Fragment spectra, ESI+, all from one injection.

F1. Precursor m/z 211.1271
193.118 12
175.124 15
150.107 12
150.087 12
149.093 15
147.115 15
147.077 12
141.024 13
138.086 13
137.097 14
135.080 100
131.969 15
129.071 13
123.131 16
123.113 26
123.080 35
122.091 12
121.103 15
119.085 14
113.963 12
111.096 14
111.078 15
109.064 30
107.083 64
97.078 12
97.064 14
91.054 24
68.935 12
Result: Losses from the precursor: H2O to 193.118. Fragments with one fitting formula: 121.103 C9H13+, 97.078 C5H9N2+. RT 265 s.

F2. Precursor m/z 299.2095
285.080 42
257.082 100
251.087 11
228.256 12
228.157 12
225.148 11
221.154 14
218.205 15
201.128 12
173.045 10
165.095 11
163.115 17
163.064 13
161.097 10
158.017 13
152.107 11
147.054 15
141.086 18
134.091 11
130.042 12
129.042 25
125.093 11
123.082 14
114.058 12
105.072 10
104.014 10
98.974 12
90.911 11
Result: Fragments with one fitting formula: 123.082 C8H11O+. RT 271 s.

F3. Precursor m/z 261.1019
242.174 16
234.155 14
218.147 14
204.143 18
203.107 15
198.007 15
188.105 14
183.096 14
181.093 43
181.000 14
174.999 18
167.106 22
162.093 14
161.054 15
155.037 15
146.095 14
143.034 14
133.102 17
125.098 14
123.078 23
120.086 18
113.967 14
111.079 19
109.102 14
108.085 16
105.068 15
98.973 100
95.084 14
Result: Losses from the precursor: C2H8NO4P to 120.086. Fragments with one fitting formula: 125.098 C8H13O+, 109.102 C8H13+. RT 272 s.

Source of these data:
Mass spectrometer: impact
Material: sea spray aerosol
Extract: aerosol headspace collection
Method: injection 10 uL
Project: CAICE CARB C18 Aerosol Headspace Samples Maxis Impact LCMS Runs
Keywords: CAICE
MassIVE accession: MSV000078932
